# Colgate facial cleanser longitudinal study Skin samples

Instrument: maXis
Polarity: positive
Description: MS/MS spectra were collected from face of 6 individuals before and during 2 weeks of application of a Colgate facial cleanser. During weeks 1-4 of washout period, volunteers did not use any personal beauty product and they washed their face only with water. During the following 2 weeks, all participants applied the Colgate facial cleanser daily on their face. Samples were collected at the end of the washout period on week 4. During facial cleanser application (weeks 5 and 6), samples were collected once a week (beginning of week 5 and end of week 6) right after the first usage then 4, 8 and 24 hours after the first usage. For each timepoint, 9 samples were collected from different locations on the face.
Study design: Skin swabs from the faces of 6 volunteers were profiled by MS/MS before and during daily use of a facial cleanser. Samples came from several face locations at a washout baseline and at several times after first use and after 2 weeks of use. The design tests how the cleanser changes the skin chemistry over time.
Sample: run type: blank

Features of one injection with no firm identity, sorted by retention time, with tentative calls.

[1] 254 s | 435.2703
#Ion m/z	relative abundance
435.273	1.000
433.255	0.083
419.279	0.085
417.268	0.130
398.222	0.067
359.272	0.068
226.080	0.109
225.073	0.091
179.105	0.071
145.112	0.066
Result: Ion formula probably C25H39O6+. A better scan would help confirm this.

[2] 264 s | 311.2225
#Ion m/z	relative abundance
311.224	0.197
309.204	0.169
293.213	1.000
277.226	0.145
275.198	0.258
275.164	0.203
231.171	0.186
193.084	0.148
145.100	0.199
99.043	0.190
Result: Losses from the precursor: H2O to 293.213. Ion formula probably C18H31O4+.

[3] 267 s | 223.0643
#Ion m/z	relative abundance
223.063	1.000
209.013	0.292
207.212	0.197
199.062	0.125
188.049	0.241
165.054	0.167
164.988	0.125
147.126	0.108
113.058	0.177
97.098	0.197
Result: Reads as siloxane background ion. A better scan would help confirm this. (p = 0.93)

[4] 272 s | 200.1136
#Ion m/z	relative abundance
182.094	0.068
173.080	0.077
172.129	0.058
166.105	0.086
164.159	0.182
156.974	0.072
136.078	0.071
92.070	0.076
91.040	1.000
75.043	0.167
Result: Ion formula probably C6H18NO6+. A better scan would help confirm this. (p = 0.61)

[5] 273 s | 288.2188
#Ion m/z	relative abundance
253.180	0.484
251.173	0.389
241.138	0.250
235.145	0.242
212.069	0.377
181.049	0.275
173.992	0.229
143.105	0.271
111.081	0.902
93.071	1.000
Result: Ion formula probably C15H30NO4+. A better scan would help confirm this.

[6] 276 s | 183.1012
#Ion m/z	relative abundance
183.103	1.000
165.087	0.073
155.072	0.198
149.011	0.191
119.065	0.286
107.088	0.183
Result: Ion formula probably C10H15O3+.

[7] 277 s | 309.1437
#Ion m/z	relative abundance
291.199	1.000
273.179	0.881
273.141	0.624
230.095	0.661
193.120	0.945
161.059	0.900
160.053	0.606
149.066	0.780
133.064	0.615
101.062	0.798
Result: No confident match or formula.

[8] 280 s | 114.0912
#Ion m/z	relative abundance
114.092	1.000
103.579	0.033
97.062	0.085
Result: Ion formula probably C6H12NO+. May be an in-source fragment.

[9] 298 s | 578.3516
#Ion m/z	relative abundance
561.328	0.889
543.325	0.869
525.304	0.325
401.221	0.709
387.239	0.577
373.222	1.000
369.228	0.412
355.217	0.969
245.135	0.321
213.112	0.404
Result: Losses from the precursor: NH3 to 561.328.

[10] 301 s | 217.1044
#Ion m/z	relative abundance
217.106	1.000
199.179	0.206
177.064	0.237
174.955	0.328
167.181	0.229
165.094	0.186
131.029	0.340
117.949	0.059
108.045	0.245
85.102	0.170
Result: Fragments with one fitting formula: 85.102 C6H13+.

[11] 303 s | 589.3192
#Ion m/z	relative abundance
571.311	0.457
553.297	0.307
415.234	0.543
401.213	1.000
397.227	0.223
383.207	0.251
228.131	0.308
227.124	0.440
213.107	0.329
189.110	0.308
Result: Losses from the precursor: H2O to 571.311, 2 H2O to 553.297. Composition C29H49O12+; not identified further. A better scan would help confirm this. Much of the strong signal is not assigned to this ion.

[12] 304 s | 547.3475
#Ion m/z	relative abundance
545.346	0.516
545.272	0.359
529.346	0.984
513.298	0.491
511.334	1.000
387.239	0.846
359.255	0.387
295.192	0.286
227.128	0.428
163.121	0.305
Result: Ion formula probably C28H51O10+. A better scan would help confirm this. Much of the strong signal is not assigned to this ion.

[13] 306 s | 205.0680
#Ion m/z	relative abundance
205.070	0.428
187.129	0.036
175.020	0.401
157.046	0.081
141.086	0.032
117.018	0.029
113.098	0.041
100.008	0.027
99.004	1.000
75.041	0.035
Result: Formula candidates: C6H14NaO6+ 0.18.

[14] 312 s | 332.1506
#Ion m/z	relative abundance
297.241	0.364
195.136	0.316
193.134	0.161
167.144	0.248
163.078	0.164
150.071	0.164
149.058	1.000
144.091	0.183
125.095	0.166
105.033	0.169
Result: Ion formula probably C18H22NO5+. A better scan would help confirm this. Much of the strong signal is not assigned to this ion.

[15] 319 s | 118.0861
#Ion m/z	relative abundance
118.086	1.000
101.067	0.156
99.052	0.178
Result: Ion formula probably C5H12NO2+. A better scan would help confirm this.

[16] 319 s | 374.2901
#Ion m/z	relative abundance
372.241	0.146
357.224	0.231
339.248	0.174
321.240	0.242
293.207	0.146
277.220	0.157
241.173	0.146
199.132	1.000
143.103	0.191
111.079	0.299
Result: Ion formula probably C20H40NO5+. Much of the strong signal is not assigned to this ion.

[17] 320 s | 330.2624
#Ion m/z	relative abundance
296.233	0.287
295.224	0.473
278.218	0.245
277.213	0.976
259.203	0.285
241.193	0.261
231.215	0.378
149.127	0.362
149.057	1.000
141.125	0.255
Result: Losses from the precursor: H2O + NH3 to 295.224. Ion C18H36NO4+, likely [M+NH4]+ of C18H32O4; structure open. Much of the strong signal is not assigned to this ion.

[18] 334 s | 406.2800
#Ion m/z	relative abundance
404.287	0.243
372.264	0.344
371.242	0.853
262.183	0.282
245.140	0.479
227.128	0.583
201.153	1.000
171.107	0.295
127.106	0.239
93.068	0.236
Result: Losses from the precursor: H2O + NH3 to 371.242.

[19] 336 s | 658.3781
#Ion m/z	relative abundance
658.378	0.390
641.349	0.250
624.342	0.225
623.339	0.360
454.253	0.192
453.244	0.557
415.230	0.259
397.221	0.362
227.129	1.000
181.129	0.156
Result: Losses from the precursor: NH3 to 641.349, H2O + NH3 to 623.339.

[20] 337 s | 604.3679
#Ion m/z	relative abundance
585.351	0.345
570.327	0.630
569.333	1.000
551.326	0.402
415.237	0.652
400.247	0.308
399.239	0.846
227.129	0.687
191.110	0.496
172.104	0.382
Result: Losses from the precursor: H2O + NH3 to 569.333. Ion formula probably C30H54NO11+. Another ion of the same compound would help confirm this. (p = 0.75)

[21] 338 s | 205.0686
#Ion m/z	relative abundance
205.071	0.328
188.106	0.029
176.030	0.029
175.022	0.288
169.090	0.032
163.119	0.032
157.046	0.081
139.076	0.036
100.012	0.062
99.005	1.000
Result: Ion formula probably C6H14NaO6+. A better scan would help confirm this. (p = 0.70)

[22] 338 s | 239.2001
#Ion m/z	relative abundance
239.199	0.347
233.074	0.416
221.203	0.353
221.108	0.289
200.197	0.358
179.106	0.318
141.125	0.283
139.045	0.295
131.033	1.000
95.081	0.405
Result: Ion formula probably C15H27O2+. A better scan would help confirm this. Much of the strong signal is not assigned to this ion.

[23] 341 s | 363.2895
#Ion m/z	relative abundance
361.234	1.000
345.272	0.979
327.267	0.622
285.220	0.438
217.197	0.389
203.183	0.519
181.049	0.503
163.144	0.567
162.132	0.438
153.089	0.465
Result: Losses from the precursor: 2 H2O to 327.267.

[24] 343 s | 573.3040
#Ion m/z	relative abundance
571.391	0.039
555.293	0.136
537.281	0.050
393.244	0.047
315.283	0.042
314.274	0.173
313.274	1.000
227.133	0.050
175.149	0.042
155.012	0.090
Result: Losses from the precursor: H2O to 555.293. Tentatively the lipid LPI 16:0 (C25H49O12P, [M+H]+). (p = 0.67)

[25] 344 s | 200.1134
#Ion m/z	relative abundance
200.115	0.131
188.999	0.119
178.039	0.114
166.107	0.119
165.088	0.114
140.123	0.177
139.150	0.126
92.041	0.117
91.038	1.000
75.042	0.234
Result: Ion formula probably C6H18NO6+. A better scan would help confirm this.

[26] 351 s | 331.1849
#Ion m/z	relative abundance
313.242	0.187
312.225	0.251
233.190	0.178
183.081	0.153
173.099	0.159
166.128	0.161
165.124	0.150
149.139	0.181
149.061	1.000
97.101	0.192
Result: Ion formula probably C18H28NaO4+. Another ion of the same compound would help confirm this.

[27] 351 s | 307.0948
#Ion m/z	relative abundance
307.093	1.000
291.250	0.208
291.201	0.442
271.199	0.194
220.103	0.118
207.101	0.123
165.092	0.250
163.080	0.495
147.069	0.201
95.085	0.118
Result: Ion formula probably C17H16NaO4+. A better scan would help confirm this.

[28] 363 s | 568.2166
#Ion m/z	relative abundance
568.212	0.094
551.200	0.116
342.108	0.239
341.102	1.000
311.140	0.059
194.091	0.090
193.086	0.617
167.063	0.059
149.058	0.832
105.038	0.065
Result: Ion C30H34NO10+, likely [M+NH4]+ of C30H30O10; structure open. Likely class: Benzene and substituted derivatives. A better scan would help confirm this. (p = 0.92).
Chance of each structure for C30H30O10 [M+NH4]+: O=C(OCCOCCOC(=O)c1ccccc1C(=O)OCCOCCOC(=O)c1ccccc1)c1ccccc1 (in silico) 14% | O=C(OCCOCCOC(=O)c1ccc(C(=O)OCCOCCOC(=O)c2ccccc2)cc1)c1ccccc1 (in silico) 5% | something else 81%

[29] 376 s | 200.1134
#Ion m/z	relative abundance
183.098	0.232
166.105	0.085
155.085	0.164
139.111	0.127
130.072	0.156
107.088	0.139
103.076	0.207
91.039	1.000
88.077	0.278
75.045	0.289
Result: Ion formula probably C6H18NO6+. A better scan would help confirm this.

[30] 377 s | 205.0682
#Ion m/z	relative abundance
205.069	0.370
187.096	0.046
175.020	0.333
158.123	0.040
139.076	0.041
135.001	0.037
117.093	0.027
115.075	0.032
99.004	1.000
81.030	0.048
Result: Ion formula probably C6H14NaO6+. Another ion of the same compound would help confirm this. (p = 0.73)
